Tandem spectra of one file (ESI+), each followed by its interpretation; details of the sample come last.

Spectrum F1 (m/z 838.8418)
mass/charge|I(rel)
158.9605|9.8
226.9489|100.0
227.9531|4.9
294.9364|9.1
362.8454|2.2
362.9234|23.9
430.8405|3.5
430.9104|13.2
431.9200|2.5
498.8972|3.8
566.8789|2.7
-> Reads as salt cluster ion (C12H8O20F6Na11+). Confidence 0.89. Observed at 11.3 min.

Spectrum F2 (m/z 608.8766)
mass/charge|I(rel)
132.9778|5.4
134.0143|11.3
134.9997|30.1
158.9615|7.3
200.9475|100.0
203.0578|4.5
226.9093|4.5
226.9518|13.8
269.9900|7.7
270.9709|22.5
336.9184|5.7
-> Reads as inorganic or metal-containing ion. Confidence 0.80. Observed at 11.3 min.

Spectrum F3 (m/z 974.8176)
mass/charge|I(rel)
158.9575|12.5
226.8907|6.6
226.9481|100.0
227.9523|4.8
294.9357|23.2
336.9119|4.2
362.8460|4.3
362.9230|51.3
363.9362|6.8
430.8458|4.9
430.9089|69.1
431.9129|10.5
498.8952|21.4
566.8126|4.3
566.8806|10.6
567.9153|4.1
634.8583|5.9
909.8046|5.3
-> Reads as salt cluster ion (C14H14O28Na15+). Confidence 0.65. Observed at 11.4 min.

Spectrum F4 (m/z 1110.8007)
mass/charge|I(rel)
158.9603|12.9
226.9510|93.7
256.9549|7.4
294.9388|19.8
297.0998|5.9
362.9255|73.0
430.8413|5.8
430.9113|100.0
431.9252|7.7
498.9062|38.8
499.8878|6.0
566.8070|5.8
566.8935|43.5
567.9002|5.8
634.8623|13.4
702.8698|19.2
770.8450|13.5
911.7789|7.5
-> Reads as salt cluster ion (C16H12O28F6Na15+). This scan alone may not settle the call. Confidence 0.88. Observed at 11.4 min.

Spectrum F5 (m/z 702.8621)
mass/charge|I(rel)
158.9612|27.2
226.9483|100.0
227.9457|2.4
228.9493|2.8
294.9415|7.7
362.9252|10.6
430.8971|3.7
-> Reads as salt cluster ion (C7H14O21P2Na9+). Confidence 0.82. Observed at 11.6 min.

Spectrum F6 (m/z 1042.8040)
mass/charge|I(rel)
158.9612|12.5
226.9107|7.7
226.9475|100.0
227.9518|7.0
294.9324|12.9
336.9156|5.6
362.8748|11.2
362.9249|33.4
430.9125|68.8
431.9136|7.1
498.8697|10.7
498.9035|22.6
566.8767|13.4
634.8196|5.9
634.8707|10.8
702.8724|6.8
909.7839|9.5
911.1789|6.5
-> Reads as salt cluster ion (C15H13O28F3Na15+). Confidence 0.95. Observed at 11.6 min.

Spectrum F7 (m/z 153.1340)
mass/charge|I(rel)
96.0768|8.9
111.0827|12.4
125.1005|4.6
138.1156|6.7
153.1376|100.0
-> Ion formula probably C7H18N2Na+. This scan alone may not settle the call. Observed at 11.6 min.

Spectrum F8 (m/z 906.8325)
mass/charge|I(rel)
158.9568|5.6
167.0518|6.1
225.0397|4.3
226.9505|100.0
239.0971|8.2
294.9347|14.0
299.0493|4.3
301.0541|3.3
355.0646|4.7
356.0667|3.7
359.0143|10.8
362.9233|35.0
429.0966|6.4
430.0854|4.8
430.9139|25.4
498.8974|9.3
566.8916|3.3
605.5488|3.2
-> Reads as salt cluster ion (C13H13O26Na14+). This scan alone may not settle the call. Confidence 0.77. Observed at 11.8 min.

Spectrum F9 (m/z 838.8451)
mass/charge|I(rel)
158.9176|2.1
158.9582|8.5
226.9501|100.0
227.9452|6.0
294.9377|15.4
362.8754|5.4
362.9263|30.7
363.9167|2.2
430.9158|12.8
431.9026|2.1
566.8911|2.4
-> Reads as salt cluster ion (C12H8O20F6Na11+). Confidence 0.89. Observed at 11.9 min.

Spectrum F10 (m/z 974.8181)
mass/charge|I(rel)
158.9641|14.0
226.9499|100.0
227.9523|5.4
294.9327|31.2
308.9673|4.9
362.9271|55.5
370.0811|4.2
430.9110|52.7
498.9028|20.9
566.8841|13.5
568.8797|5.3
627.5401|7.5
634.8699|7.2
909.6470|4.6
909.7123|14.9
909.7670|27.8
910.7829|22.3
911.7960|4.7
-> Ion formula probably C63H108NO6+. This scan alone may not settle the call. Some main peaks are unassigned, so the spectrum may be mixed. Observed at 11.9 min.

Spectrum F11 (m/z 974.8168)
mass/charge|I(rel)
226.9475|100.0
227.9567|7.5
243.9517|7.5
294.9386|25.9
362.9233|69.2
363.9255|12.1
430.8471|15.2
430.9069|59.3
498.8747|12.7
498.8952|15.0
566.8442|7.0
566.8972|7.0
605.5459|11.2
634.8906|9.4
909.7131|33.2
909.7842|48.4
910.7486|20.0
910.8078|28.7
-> Ion formula probably C63H108NO6+. Some main peaks are unassigned, so the spectrum may be mixed. Observed at 12.0 min.

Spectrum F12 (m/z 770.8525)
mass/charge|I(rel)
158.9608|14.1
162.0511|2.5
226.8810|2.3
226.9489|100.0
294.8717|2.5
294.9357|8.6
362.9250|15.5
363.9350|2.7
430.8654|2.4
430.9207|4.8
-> Reads as salt cluster ion (C11H7O18F6Na10+). Confidence 0.90. Observed at 12.1 min.

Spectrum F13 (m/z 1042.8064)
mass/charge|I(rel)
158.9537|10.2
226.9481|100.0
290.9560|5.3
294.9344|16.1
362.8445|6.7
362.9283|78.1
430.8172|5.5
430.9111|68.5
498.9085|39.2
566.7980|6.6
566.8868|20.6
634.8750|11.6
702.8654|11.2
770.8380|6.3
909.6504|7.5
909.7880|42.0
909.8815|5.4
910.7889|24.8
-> Reads as salt cluster ion (C15H11O26F6Na14+). Confidence 0.94. Observed at 12.1 min.

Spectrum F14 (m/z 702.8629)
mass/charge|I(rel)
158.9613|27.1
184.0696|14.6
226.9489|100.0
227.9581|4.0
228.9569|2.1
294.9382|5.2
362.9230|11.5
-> Reads as salt cluster ion (C7H14O21P2Na9+). This scan alone may not settle the call. Confidence 0.56. Observed at 12.1 min.

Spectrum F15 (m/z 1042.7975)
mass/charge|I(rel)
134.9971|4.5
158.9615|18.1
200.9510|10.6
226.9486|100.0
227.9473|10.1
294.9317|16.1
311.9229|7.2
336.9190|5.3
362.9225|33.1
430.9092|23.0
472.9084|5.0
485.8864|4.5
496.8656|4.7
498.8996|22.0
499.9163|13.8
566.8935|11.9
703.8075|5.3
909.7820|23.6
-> Reads as salt cluster ion (C15H13O28F3Na15+). Confidence 0.70. Observed at 12.1 min.

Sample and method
Source given for the study: animalia
Acquired on: maXis
Preparation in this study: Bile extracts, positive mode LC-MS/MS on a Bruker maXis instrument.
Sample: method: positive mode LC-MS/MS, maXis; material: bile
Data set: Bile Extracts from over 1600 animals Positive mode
